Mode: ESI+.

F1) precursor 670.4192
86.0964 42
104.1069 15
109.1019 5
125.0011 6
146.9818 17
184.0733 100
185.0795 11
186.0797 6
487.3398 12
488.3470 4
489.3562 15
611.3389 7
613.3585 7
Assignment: Low-mass fragments fit 104.1069 C5H14NO+, 86.0964 C5H12N+. Observed at 5.3 min.

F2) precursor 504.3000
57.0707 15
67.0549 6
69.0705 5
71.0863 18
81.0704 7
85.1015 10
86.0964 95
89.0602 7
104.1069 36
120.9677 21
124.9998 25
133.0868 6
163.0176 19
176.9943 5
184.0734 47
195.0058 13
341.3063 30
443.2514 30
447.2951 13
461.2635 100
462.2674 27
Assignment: Low-mass fragments fit 133.0868 C6H13O3+, 104.1069 C5H14NO+, 89.0602 C4H9O2+, 86.0964 C5H12N+, 85.1015 C6H13+, 81.0704 C6H9+, 71.0863 C5H11+, 67.0549 C5H7+, 57.0707 C4H9+. Observed at 5.3 min.

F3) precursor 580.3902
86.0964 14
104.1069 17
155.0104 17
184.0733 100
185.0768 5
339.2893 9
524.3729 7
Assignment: Low-mass fragments fit 104.1069 C5H14NO+, 86.0964 C5H12N+. Observed at 5.3 min.

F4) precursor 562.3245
86.0964 19 C5H12N+
104.1069 100 C5H14NO+
105.1103 6
184.0733 15
503.2543 10 C23H45KO7P+ loss of C3H9N
Assignment: Probably LPC 18:0, C26H54NO7P, as [M+K]+. Observed at 5.4 min.

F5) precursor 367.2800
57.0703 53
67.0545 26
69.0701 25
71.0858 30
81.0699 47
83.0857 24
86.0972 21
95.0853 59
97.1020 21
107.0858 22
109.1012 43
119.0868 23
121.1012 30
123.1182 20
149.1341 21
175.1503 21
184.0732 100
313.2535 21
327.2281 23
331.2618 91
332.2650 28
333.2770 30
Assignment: Low-mass fragments fit 121.1012 C9H13+, 109.1012 C8H13+, 107.0858 C8H11+, 97.1020 C7H13+, 95.0853 C7H11+, 86.0972 C5H12N+, 83.0857 C6H11+, 81.0699 C6H9+, 71.0858 C5H11+, 69.0701 C5H9+, 67.0545 C5H7+, 57.0703 C4H9+. Observed at 5.4 min.

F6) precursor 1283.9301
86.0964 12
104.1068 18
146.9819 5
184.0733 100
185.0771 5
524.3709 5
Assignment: Low-mass fragments fit 104.1068 C5H14NO+, 86.0964 C5H12N+. Observed at 5.4 min.

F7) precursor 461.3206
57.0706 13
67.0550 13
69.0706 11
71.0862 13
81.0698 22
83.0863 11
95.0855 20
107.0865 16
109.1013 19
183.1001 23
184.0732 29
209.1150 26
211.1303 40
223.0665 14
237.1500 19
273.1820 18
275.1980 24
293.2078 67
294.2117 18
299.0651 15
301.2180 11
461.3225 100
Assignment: Low-mass fragments fit 109.1013 C8H13+, 95.0855 C7H11+, 83.0863 C6H11+, 81.0698 C6H9+, 71.0862 C5H11+, 69.0706 C5H9+, 67.0550 C5H7+, 57.0706 C4H9+. Observed at 5.5 min.

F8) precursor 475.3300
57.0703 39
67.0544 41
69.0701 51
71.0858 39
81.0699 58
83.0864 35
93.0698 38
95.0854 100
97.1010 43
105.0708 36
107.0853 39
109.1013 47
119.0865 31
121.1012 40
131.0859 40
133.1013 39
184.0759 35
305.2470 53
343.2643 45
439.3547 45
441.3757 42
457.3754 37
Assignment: Precursor loses HCl to 439.3547. Low-mass fragments fit 133.1013 C10H13+, 131.0859 C10H11+, 121.1012 C9H13+, 119.0865 C9H11+, 109.1013 C8H13+, 107.0853 C8H11+, 105.0708 C8H9+, 97.1010 C7H13+, 95.0854 C7H11+, 93.0698 C7H9+, 83.0864 C6H11+, 81.0699 C6H9+, 71.0858 C5H11+, 69.0701 C5H9+, 67.0544 C5H7+, 57.0703 C4H9+. Observed at 5.5 min.

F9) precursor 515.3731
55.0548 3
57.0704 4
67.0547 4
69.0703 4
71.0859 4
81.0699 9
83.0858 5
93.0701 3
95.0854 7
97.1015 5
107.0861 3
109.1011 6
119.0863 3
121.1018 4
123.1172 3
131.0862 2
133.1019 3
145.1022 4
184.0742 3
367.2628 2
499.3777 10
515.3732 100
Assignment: Ranked ion formulas (unconfirmed): C32H51O5+ (score 0.76, explains 91%). If C32H51O5+: assigned ions: 367.2628 C25H35O2+, 133.1019 C10H13+, 131.0862 C10H11+, 123.1172 C9H15+, 121.1018 C9H13+, 119.0863 C9H11+, 109.1011 C8H13+, 107.0861 C8H11+, 97.1015 C7H13+, 95.0854 C7H11+, 93.0701 C7H9+, 83.0858 C6H11+, 81.0699 C6H9+, 71.0859 C5H11+, 69.0703 C5H9+, 67.0547 C5H7+, 57.0704 C4H9+, 55.0548 C4H7+. Observed at 5.6 min.

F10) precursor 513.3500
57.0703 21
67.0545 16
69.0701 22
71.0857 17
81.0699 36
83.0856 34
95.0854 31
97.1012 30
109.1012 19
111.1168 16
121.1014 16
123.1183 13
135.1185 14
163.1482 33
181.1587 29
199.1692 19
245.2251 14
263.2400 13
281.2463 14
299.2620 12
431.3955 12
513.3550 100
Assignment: Low-mass fragments fit 163.1482 C12H19+, 121.1014 C9H13+, 111.1168 C8H15+, 109.1012 C8H13+, 97.1012 C7H13+, 95.0854 C7H11+, 83.0856 C6H11+, 81.0699 C6H9+, 71.0857 C5H11+, 69.0701 C5H9+, 67.0545 C5H7+, 57.0703 C4H9+. Observed at 5.6 min.

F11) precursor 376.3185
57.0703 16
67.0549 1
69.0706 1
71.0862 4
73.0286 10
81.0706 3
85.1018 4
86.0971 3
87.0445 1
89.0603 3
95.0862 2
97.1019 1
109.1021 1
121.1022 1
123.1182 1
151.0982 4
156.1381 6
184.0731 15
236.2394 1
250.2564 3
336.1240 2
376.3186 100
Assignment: Low-mass fragments fit 109.1021 C8H13+, 97.1019 C7H13+, 95.0862 C7H11+, 89.0603 C4H9O2+, 87.0445 C4H7O2+, 86.0971 C5H12N+, 85.1018 C6H13+, 81.0706 C6H9+, 73.0286 C3H5O2+, 71.0862 C5H11+, 69.0706 C5H9+, 67.0549 C5H7+, 57.0703 C4H9+. Observed at 5.6 min.

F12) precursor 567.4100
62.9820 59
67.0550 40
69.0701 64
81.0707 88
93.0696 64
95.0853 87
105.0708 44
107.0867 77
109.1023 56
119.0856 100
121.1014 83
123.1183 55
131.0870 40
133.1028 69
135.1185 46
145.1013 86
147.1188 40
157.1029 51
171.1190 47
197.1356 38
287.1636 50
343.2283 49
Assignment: Low-mass fragments fit 145.1013 C11H13+, 121.1014 C9H13+, 119.0856 C9H11+, 105.0708 C8H9+, 95.0853 C7H11+, 93.0696 C7H9+, 81.0707 C6H9+, 69.0701 C5H9+, 67.0550 C5H7+. Observed at 6.0 min.

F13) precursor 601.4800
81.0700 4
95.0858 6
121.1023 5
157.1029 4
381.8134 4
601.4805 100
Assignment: The ion is C36H66NaO5+. Another ion of the same compound would help confirm this. Observed at 6.0 min.

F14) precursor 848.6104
86.0965 23 C5H12N+
95.0865 4 C7H11+
146.9819 31
184.0732 69 C5H15NO4P+
238.2559 14
250.2525 100 C17H32N+
251.2561 24
264.2729 13
268.2666 6
506.5040 16
782.5797 6
Assignment: Ion formula probably C49H87NO8P+. Observed at 6.0 min.

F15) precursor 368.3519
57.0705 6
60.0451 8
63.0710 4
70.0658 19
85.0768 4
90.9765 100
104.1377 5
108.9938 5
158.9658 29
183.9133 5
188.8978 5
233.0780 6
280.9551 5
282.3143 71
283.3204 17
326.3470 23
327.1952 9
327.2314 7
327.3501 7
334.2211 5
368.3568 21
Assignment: The ion is C23H46NO2+. This scan alone may not settle the call. Much of the strong signal is not assigned to this ion. Observed at 6.3 min.

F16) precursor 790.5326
86.0971 22 C5H12N+
89.0270 5
90.9774 5
125.0005 7
140.0538 5
146.9833 10 C4H4O4P+
184.0760 100 C12H10NO+
185.0790 22
266.0815 5 C16H12NO3+
519.2695 22 C26H43NNaO6P+•
683.2957 6
722.5701 20
Assignment: Ion formula probably C43H78NNaO8P+. This scan alone may not settle the call. Observed at 6.3 min.

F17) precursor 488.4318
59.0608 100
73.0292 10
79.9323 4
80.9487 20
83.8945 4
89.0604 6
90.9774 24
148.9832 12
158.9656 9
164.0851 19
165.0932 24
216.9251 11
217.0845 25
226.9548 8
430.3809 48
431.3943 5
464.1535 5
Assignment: Low-mass fragments fit 89.0604 C4H9O2+, 73.0292 C3H5O2+, 59.0608 C2H7N2+. Observed at 6.7 min.

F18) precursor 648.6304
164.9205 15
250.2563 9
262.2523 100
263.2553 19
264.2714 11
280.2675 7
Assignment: Ranked ion formulas (unconfirmed): C42H82NO3+ (score 0.61, explains 44%). The first would be C42H81NO3 as [M+H]+. Observed at 6.8 min.

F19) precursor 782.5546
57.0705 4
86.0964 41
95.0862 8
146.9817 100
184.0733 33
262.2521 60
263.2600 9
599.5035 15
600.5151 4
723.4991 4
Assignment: Low-mass fragments fit 95.0862 C7H11+, 86.0964 C5H12N+. Observed at 7.3 min.

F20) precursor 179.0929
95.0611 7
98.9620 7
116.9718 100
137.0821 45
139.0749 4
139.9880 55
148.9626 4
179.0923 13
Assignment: The ion is C8H11N4O+. This scan alone may not settle the call. Much of the strong signal is not assigned to this ion. Observed at 7.5 min.

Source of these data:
Source: Homo sapiens
Instrument: Q Exactive
Preparation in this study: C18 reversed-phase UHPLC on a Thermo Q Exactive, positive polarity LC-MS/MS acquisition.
This injection: method: C18 RP-UHPLC, positive mode, Q Exactive; material: blood plasma
Study: ONR HumanStudy
